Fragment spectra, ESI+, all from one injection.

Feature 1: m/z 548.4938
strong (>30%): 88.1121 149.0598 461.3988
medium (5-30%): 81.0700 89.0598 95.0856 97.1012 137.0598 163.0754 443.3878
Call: Small ions: 97.1012 C7H13+, 95.0856 C7H11+, 89.0598 C4H9O2+, 88.1121 C5H14N+, 81.0700 C6H9+. Possible markers: 89.0598 (polyethylene glycol unit). Formula: undetermined. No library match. tR 9.6 min.

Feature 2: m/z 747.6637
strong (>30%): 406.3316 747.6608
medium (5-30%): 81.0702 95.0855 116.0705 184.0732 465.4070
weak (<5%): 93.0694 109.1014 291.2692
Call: Small ions: 116.0705 C5H10NO2+, 109.1014 C8H13+, 95.0855 C7H11+, 93.0694 C7H9+, 81.0702 C6H9+. Formula: undetermined. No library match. tR 9.5 min.

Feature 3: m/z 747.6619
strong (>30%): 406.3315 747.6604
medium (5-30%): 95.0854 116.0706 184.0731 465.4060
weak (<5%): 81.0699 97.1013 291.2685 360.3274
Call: Small ions: 116.0706 C5H10NO2+, 97.1013 C7H13+, 95.0854 C7H11+, 81.0699 C6H9+. Tentative formulas, best first: C46H87N2O5+ (score 0.26, explains 88%). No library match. tR 9.2 min.

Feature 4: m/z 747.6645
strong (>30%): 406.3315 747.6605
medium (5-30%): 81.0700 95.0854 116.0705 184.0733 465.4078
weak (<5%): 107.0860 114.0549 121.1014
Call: Small ions: 121.1014 C9H13+, 116.0705 C5H10NO2+, 114.0549 C5H8NO2+, 107.0860 C8H11+, 95.0854 C7H11+, 81.0700 C6H9+. Formula: undetermined. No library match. tR 9.6 min.

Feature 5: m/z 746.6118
strong (>30%): 89.0598 145.0860 [C7H13O3+] 177.1118 283.1749 [C12H27O7+] 447.4190
medium (5-30%): 81.0700 [C6H9+] 95.0857 [C7H11+] 109.1011 [C8H13+] 460.3987 [C26H54NO5+] 746.6127 [C42H84NO9+ precursor]
Call: Tentative composition C42H84NO9+. tR 10.2 min.

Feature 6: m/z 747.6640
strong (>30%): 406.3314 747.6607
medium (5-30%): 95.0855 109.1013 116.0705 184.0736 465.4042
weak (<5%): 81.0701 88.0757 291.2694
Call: Small ions: 116.0705 C5H10NO2+, 109.1013 C8H13+, 95.0855 C7H11+, 81.0701 C6H9+. Formula: undetermined. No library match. tR 9.2 min.

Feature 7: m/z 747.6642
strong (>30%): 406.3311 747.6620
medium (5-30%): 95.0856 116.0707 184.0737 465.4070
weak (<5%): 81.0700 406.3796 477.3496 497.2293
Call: Small ions: 116.0707 C5H10NO2+, 95.0856 C7H11+, 81.0700 C6H9+. Formula: undetermined. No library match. tR 9.3 min.

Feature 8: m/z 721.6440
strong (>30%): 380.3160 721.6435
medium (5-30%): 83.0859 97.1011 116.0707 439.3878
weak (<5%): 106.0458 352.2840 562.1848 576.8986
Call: Tentative formulas, best first: C44H85N2O5+ (score 0.51, explains 75%). Under C44H85N2O5+: assigned ions: 439.3878 C26H51N2O3+, 380.3160 C23H42NO3+, 352.2840 C21H38NO3+, 116.0707 C5H10NO2+, 97.1011 C7H13+, 83.0859 C6H11+. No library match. tR 9.8 min.

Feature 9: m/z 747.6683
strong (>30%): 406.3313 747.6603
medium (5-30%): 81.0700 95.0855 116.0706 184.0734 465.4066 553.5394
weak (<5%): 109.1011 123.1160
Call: Small ions: 116.0706 C5H10NO2+, 109.1011 C8H13+, 95.0855 C7H11+, 81.0700 C6H9+. Formula: undetermined. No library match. tR 9.4 min.

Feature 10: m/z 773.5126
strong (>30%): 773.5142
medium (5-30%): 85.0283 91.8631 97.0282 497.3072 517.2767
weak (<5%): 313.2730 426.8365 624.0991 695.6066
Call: Small ions: 97.0282 C5H5O2+, 85.0283 C4H5O2+. Formula: undetermined. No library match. tR 10.4 min.

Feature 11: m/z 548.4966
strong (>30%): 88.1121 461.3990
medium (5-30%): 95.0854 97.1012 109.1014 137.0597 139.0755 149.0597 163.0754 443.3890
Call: Small ions: 109.1014 C8H13+, 97.1012 C7H13+, 95.0854 C7H11+, 88.1121 C5H14N+. Formula: undetermined. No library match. tR 9.6 min.

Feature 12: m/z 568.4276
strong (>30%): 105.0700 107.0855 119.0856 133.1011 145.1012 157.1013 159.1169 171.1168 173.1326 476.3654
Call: Small ions: 173.1326 C13H17+, 171.1168 C13H15+, 159.1169 C12H15+, 157.1013 C12H13+, 145.1012 C11H13+, 133.1011 C10H13+, 119.0856 C9H11+, 107.0855 C8H11+, 105.0700 C8H9+. Tentative formulas, best first: C36H59NO2P+ (score 0.17, explains 100%). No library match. tR 9.4 min.

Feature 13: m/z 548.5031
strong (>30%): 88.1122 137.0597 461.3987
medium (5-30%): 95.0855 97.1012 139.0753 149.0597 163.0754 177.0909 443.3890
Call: Tentative formulas, best first: C35H66NO3+ (score 0.86, explains 93%). Under C35H66NO3+: main product ions: 461.3987 C30H53O3+, 177.0909 C11H13O2+, 163.0754 C10H11O2+, 149.0597 C9H9O2+, 139.0753 C8H11O2+, 137.0597 C8H9O2+, 97.1012 C7H13+, 95.0855 C7H11+, 88.1122 C5H14N+. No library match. tR 9.7 min.

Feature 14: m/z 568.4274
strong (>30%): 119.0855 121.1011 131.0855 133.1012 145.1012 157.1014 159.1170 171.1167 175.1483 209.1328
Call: Small ions: 171.1167 C13H15+, 159.1170 C12H15+, 157.1014 C12H13+, 145.1012 C11H13+, 133.1012 C10H13+, 131.0855 C10H11+, 121.1011 C9H13+, 119.0855 C9H11+. Tentative formulas, best first: C36H59NO2P+ (score 0.15, explains 100%). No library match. tR 9.3 min.

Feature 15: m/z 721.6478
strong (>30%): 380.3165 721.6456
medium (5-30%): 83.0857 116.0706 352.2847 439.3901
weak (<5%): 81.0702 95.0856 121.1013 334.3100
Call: Small ions: 121.1013 C9H13+, 116.0706 C5H10NO2+, 95.0856 C7H11+, 83.0857 C6H11+, 81.0702 C6H9+. Tentative formulas, best first: C44H85N2O5+ (score 0.10, explains 80%). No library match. tR 9.4 min.

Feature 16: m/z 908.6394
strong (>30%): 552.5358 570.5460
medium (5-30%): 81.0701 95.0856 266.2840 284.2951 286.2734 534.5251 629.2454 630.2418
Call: Small ions: 95.0856 C7H11+, 81.0701 C6H9+. Formula: undetermined. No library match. tR 9.4 min.

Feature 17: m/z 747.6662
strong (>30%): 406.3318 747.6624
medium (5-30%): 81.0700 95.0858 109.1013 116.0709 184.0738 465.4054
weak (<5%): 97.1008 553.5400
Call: Small ions: 116.0709 C5H10NO2+, 109.1013 C8H13+, 97.1008 C7H13+, 95.0858 C7H11+, 81.0700 C6H9+. Formula: undetermined. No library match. tR 9.4 min.

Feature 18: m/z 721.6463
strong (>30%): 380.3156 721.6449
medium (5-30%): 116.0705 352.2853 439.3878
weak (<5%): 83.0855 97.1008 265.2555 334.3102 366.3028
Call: Small ions: 116.0705 C5H10NO2+, 97.1008 C7H13+, 83.0855 C6H11+. Tentative formulas, best first: C44H85N2O5+ (score 0.32, explains 85%). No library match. tR 9.5 min.

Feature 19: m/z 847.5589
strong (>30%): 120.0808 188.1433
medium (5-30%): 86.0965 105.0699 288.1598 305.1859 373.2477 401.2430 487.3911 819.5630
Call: Neutral losses: CO to 819.5630. Small ions: 120.0808 C8H10N+, 105.0699 C8H9+, 86.0965 C5H12N+. Possible markers: 120.0808 (phenylalanine immonium). Formula: undetermined. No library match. tR 9.9 min.

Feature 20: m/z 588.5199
strong (>30%): 81.0700 [C6H9+] 83.0857 [C6H11+] 89.0597 95.0855 [C7H11+] 97.1011 [C7H13+] 109.1012 [C8H13+] 135.1168 [C10H15+] 145.0858 [C7H13O3+] 359.3669 377.3775
Call: Ion C34H70NO6+, likely [M+NH4]+ of C34H66O6; structure open. Likely class: Glycerolipids. tR 10.3 min.

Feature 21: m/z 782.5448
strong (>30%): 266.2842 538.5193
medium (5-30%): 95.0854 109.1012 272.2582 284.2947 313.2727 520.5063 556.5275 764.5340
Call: Neutral losses: H2O to 764.5340. Small ions: 109.1012 C8H13+, 95.0854 C7H11+. Formula: undetermined. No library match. tR 9.8 min.

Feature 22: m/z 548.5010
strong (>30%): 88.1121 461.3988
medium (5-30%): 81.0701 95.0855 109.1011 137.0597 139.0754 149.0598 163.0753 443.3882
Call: Small ions: 109.1011 C8H13+, 95.0855 C7H11+, 88.1121 C5H14N+, 81.0701 C6H9+. Formula: undetermined. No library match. tR 9.7 min.

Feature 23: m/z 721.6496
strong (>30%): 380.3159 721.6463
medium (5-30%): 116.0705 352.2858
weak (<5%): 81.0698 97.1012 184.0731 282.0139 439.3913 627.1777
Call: Small ions: 116.0705 C5H10NO2+, 97.1012 C7H13+, 81.0698 C6H9+. Formula: undetermined. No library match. tR 9.7 min.

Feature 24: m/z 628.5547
strong (>30%): 292.2641 [C19H34NO+] 310.2735 [C19H36NO2+] 592.5272 [C37H70NO4+]
medium (5-30%): 81.0699 [C6H9+] 84.0445 [C4H6NO+] 110.0599 [C6H8NO+] 114.0549 [C5H8NO2+] 300.2895 [C18H38NO2+] 328.2836 [C19H38NO3+] 610.5374
Call: Tentatively the lipid Cer 37:1;O5 (C37H73NO6, [M+H]+). tR 10.4 min.

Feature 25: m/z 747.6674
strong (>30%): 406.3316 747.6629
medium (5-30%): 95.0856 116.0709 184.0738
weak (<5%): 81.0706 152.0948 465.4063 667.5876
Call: Small ions: 116.0709 C5H10NO2+, 95.0856 C7H11+. Formula: undetermined. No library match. tR 9.6 min.

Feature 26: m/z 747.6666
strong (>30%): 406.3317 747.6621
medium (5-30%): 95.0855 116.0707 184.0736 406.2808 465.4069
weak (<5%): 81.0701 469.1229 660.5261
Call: Small ions: 116.0707 C5H10NO2+, 95.0855 C7H11+, 81.0701 C6H9+. Formula: undetermined. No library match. tR 9.7 min.

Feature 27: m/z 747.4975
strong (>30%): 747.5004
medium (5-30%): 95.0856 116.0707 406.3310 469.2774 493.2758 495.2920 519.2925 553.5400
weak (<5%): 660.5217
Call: Small ions: 116.0707 C5H10NO2+, 95.0856 C7H11+. Formula: undetermined. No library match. tR 10.1 min.

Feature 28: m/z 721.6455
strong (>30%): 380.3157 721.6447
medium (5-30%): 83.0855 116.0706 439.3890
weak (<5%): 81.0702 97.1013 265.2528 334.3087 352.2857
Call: Tentative formulas, best first: C44H85N2O5+ (score 0.75, explains 82%). Under C44H85N2O5+: fragment formulas: 439.3890 C26H51N2O3+, 380.3157 C23H42NO3+, 352.2857 C21H38NO3+, 265.2528 C18H33O+, 116.0706 C5H10NO2+, 97.1013 C7H13+, 83.0855 C6H11+, 81.0702 C6H9+. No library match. tR 9.3 min.

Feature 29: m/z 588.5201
strong (>30%): 81.0700 [C6H9+] 83.0856 [C6H11+] 89.0597 95.0855 [C7H11+] 97.1012 [C7H13+] 109.1012 [C8H13+] 135.1167 [C10H15+] 145.0859 [C7H13O3+] 359.3674 377.3778
Call: Ion C34H70NO6+, likely [M+NH4]+ of C34H66O6; structure open. Likely class: Glycerolipids. tR 10.1 min.

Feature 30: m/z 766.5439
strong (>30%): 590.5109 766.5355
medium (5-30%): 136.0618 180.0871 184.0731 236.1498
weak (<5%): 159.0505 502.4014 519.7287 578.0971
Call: Neutral losses: C6H8O6 to 590.5109. Small ions: 136.0618 C5H6N5+. Formula: undetermined. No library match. tR 9.5 min.

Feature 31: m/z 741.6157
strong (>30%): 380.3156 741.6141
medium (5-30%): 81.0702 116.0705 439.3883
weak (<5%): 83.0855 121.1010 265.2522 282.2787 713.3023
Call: Small ions: 121.1010 C9H13+, 116.0705 C5H10NO2+, 83.0855 C6H11+, 81.0702 C6H9+. Formula: undetermined. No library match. tR 10.3 min.

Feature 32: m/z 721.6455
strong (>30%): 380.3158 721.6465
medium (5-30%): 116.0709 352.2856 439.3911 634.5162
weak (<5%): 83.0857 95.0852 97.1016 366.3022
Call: Tentative formulas, best first: C44H85N2O5+ (score 0.70, explains 86%). Under C44H85N2O5+: fragments: 439.3911 C26H51N2O3+, 380.3158 C23H42NO3+, 352.2856 C21H38NO3+, 116.0709 C5H10NO2+, 97.1016 C7H13+, 95.0852 C7H11+, 83.0857 C6H11+. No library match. tR 9.6 min.

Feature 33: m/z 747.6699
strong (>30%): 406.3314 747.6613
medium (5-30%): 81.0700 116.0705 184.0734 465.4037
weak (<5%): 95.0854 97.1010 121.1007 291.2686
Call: Small ions: 121.1007 C9H13+, 116.0705 C5H10NO2+, 97.1010 C7H13+, 95.0854 C7H11+, 81.0700 C6H9+. Formula: undetermined. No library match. tR 9.5 min.

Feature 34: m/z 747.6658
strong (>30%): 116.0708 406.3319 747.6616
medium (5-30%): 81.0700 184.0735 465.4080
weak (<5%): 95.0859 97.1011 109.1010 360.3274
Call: Small ions: 116.0708 C5H10NO2+, 109.1010 C8H13+, 97.1011 C7H13+, 95.0859 C7H11+, 81.0700 C6H9+. Formula: undetermined. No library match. tR 9.5 min.

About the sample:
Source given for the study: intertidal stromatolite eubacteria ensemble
Acquired on: Q Exactive
Preparation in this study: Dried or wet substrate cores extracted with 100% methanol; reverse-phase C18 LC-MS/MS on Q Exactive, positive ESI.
Core depth: bottom
Setting: Middle of pool
Method: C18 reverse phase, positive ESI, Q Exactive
Extract: methanol (100%)
Material: stromatolite substrate core
Time: day 2
Study: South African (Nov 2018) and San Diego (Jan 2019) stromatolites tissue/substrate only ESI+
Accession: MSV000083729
